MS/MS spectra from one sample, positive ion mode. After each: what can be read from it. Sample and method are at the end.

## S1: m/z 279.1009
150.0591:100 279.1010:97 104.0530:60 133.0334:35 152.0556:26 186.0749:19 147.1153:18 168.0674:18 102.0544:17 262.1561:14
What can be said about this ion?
Losses from the precursor: C5H7NO3 to 150.0591. [M+H]+ of C10H18N2O5S; best candidate, uncertain: gamma-Glutamylmethionine, CSCCC(NC(=O)CCC(N)C(=O)O)C(=O)O. Likely class: Carboxylic acids and derivatives. RT 1.3 min.
Candidates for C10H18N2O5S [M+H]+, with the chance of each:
  gamma-Glutamylmethionine, CSCCC(NC(=O)CCC(N)C(=O)O)C(=O)O: 60%
  Glu-Met, CSCCC(NC(=O)C(N)CCC(=O)O)C(=O)O: 3%
  other: 37%

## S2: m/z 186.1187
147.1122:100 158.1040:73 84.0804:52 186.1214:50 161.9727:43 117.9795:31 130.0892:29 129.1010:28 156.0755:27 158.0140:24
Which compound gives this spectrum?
No confident match or formula. RT 1.3 min.

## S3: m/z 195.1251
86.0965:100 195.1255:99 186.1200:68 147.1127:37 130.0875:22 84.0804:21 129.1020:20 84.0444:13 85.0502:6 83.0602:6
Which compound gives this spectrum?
By mass alone: 86.0965 C5H12N+, 84.0804 C5H10N+. Often a marker: 86.0965 (leucine or isoleucine immonium), 84.0804 (lysine or pipecolate immonium); isomers are possible. RT 1.3 min.

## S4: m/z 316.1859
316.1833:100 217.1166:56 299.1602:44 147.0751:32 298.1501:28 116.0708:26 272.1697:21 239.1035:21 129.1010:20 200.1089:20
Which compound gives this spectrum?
Losses from the precursor: NH3 to 299.1602. Ion formula probably C14H26N3O5+. This scan alone may not settle the call. RT 1.3 min.

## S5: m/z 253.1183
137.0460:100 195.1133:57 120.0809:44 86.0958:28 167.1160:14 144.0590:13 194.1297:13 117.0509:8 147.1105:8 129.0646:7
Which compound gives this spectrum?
Losses from the precursor: C3H2O3 to 167.1160. Ion formula probably C12H17N2O4+. RT 1.3 min.

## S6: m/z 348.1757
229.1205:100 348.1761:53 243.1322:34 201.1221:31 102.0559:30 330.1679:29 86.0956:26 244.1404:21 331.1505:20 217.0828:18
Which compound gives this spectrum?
Losses from the precursor: NH3 to 331.1505. Ion C14H26N3O7+, likely [M+H]+ of C14H25N3O7; structure open. This scan alone may not settle the call. RT 1.4 min.

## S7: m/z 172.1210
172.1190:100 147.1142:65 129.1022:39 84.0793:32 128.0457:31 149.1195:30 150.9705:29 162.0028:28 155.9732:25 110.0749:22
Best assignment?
Unknown. RT 1.4 min.

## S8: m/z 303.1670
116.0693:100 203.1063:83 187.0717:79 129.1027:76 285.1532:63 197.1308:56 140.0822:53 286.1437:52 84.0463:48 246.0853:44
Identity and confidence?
By mass alone: 116.0693 C5H10NO2+. Tentative formulas, best first: C10H28N2O6P+, score 0.33; C15H24N2NaO3+, score 0.11. RT 1.4 min.

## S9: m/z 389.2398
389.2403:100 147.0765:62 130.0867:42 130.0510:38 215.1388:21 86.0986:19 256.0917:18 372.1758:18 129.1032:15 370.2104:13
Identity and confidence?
Ion formula probably C17H33N4O6+. The call may need more than this one scan. RT 1.5 min.
Candidates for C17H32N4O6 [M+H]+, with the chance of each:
  Glu-Lys-Leu, CC(C)CC(NC(=O)C(CCCCN)NC(=O)C(N)CCC(=O)O)C(=O)O: 8%
  Glu-Lys-Ile, CCC(C)C(NC(=O)C(CCCCN)NC(=O)C(N)CCC(=O)O)C(=O)O: 3%
  other: 89%

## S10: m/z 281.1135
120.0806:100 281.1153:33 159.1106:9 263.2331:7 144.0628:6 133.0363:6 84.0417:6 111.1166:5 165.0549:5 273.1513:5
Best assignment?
Ion formula probably C13H17N2O5+. Likely class: Carboxylic acids and derivatives. RT 1.5 min.
Candidates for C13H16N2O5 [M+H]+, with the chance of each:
  H-phe-asp-oh, NC(Cc1ccccc1)C(=O)NC(CC(=O)O)C(=O)O: 38%
  Asp-Phe, NC(CC(=O)O)C(=O)NC(Cc1ccccc1)C(=O)O: 8%
  other: 54%

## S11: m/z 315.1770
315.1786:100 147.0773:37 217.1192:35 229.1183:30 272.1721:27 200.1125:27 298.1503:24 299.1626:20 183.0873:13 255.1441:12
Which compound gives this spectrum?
Losses from the precursor: NH3 to 298.1503, HNCO to 272.1721. RT 1.5 min.

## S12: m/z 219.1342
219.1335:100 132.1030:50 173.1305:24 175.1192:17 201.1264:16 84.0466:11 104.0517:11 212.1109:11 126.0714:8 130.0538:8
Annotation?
Ion C9H19N2O4+, likely [M+H]+ of C9H18N2O4; structure open. RT 1.5 min.

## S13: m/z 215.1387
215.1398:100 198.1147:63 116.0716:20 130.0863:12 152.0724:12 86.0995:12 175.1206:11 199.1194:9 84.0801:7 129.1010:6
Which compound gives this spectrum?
Ion formula probably C10H19N2O3+. This scan alone may not settle the call. RT 1.5 min.

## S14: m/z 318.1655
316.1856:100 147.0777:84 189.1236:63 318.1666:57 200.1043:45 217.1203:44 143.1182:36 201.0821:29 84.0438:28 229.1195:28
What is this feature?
Losses from the precursor: C5H7NO3 to 189.1236. Ion C13H24N3O6+, likely [M+H]+ of C13H23N3O6; structure open. This scan alone may not settle the call. RT 1.5 min.

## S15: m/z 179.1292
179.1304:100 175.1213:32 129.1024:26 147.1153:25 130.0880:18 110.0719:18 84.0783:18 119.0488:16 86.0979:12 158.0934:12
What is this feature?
By mass alone: 86.0979 C5H12N+. Often a marker: 86.0979 (leucine or isoleucine immonium); isomers are possible. RT 1.6 min.

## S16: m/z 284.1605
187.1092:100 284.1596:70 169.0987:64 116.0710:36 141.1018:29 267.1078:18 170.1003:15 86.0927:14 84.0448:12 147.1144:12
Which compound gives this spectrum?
Ion C13H22N3O4+, likely [M+H]+ of C13H21N3O4; structure open. RT 1.6 min.
Candidates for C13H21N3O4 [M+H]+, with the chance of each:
  Pro-Ala-Pro, CC(NC(=O)C1CCCN1)C(=O)N1CCCC1C(=O)O: 20%
  other: 80%

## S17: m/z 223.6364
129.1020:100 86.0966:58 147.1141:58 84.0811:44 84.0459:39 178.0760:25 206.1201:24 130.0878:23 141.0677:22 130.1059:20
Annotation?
Not annotated. RT 1.6 min.

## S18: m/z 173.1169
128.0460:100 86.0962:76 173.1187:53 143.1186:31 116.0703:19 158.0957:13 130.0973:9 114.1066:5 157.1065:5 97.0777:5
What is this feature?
By mass alone: 116.0703 C5H10NO2+, 97.0777 C5H9N2+. RT 1.6 min.

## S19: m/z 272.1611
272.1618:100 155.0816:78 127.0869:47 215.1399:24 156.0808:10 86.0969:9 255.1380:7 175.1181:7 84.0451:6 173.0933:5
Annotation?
[M+H]+ of C12H21N3O4; a weak lead is Gly-Pro-Val, CC(C)C(NC(=O)C1CCCN1C(=O)CN)C(=O)O or something close to it. RT 1.6 min.
Candidates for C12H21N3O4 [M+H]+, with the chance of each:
  Gly-Pro-Val, CC(C)C(NC(=O)C1CCCN1C(=O)CN)C(=O)O: 58%
  other: 42%

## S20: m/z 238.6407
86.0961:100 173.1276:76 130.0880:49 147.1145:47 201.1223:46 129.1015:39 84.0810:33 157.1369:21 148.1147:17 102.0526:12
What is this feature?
Unassigned. RT 1.6 min.

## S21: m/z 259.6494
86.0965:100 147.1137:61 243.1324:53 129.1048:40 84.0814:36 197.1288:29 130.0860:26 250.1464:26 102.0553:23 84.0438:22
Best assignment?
No annotation. RT 1.7 min.

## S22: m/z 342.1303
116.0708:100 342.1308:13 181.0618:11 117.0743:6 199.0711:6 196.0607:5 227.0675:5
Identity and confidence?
Main product ions: 227.0675 C9H11N2O5+, 199.0711 C8H11N2O4+, 196.0607 C9H10NO4+, 181.0618 C8H9N2O3+, 116.0708 C5H10NO2+. Ion formula probably C14H20N3O7+. RT 1.7 min.
Candidates, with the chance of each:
  Glu-Asp-Pro, NC(CCC(=O)O)C(=O)NC(CC(=O)O)C(=O)N1CCCC1C(=O)O as [M+H-H2O]+: 9%
  O=C(O)CC(NC(=O)C1CCC(=O)N1)C(=O)N1CCCC1C(=O)O as [M+H]+ (in silico): 3%
  other: 88%

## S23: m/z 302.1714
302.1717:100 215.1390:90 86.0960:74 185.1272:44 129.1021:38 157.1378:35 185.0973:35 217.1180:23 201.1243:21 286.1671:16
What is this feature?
Ion C13H24N3O5+, likely [M+H]+ of C13H23N3O5; structure open. RT 1.7 min.

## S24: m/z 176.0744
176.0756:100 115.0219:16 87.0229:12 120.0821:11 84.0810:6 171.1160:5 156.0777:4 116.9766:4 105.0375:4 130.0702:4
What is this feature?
Losses from the precursor: CH2O2 to 130.0702. By mass alone: 84.0810 C5H10N+. Often a marker: 84.0810 (lysine or pipecolate immonium); isomers are possible. RT 1.7 min.

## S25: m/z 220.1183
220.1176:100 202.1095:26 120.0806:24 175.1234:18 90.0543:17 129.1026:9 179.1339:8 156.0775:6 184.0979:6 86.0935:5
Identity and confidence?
Losses from the precursor: 2 H2O to 184.0979. Ion C9H18NO5+, likely [M+H]+ of C9H17NO5; structure open. RT 1.7 min.

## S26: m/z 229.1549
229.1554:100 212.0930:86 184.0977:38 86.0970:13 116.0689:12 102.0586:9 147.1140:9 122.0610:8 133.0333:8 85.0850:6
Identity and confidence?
Losses from the precursor: C2H7N to 184.0977. Composition C11H21N2O3+; not identified further. This scan alone may not settle the call. RT 1.7 min.

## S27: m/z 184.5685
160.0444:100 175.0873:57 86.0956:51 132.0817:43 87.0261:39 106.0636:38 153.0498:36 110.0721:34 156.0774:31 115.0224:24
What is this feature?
Unassigned. RT 1.8 min.

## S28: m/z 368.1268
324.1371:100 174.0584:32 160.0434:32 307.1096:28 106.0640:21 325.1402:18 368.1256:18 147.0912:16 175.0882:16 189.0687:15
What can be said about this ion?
Losses from the precursor: CO2 to 324.1371. [M+H]+ of C16H21N3O5S; a weak lead is CC1(C)SC(C(NC(=O)C(N)c2ccccc2)C(=O)O)NC1C(=O)O or something close to it. Likely class: Carboxylic acids and derivatives. RT 1.8 min.
Candidates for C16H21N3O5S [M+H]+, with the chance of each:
  CC1(C)SC(C(NC(=O)C(N)c2ccccc2)C(=O)O)NC1C(=O)O: 50%
  other: 50%

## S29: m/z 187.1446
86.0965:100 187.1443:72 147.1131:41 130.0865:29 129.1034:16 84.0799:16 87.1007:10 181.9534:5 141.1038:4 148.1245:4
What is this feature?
Peaks explained: 147.1131 C6H15N2O2+, 130.0865 C6H12NO2+, 86.0965 C5H12N+. Ion C9H19N2O2+, likely [M+H]+ of C9H18N2O2; structure open. RT 1.8 min.

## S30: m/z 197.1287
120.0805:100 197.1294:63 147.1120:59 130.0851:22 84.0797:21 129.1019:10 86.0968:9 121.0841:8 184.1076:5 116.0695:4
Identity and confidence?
Ion formula probably C10H17N2O2+. This scan alone may not settle the call. RT 1.8 min.

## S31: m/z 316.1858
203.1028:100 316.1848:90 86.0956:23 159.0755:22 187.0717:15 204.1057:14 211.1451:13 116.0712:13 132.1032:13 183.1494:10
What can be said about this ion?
Ion C14H26N3O5+, likely [M+H]+ of C14H25N3O5; structure open. This scan alone may not settle the call. RT 1.8 min.
Candidates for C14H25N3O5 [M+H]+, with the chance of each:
  Ser-Leu-Pro, CC(C)CC(NC(=O)C(N)CO)C(=O)N1CCCC1C(=O)O: 5%
  Ser-Ile-Pro, CCC(C)C(NC(=O)C(N)CO)C(=O)N1CCCC1C(=O)O: 5%
  Leu-Ser-Pro, CC(C)CC(N)C(=O)NC(CO)C(=O)N1CCCC1C(=O)O: 4%
  Thr-Val-Pro, CC(C)C(NC(=O)C(N)C(C)O)C(=O)N1CCCC1C(=O)O: 3%
  other: 83%

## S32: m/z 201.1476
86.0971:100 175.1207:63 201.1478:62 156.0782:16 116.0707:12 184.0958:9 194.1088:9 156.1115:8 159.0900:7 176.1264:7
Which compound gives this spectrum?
Not annotated. RT 1.8 min.

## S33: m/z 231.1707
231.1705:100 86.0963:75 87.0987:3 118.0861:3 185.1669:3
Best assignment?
[M+H]+ of C11H22N2O3; a weak lead is H-Ile-Val-OH, CCC(C)C(N)C(=O)NC(C(=O)O)C(C)C or something close to it. Likely class: Carboxylic acids and derivatives. RT 1.8 min.
Candidates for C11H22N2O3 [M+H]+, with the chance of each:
  H-Ile-Val-OH, CCC(C)C(N)C(=O)NC(C(=O)O)C(C)C: 50%
  Leucylvaline, CC(C)CC(N)C(=O)NC(C(=O)O)C(C)C: 6%
  other: 44%

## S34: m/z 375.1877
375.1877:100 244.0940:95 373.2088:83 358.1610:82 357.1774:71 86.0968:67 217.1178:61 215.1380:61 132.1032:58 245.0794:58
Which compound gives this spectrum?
Losses from the precursor: NH3 to 358.1610, H2O to 357.1774. Ion C15H27N4O7+, likely [M+H]+ of C15H26N4O7; structure open. This scan alone may not settle the call. RT 1.9 min.

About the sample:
Source: Mus musculus
Mass spectrometer: maXis
Preparation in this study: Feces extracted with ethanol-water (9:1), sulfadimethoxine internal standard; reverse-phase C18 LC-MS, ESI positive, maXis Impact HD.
Antibiotics: ampicillin, vancomycin, neomycin, metronidazole
Treatment: high-fat diet
Strain: C57Bl/6
Extract: ethanol-water (9:1)
Health: NASH, obesity, HCC,CD8KO, ABX
Material: feces
Time: 11 months
Genotype: Cd8a knockout
Method: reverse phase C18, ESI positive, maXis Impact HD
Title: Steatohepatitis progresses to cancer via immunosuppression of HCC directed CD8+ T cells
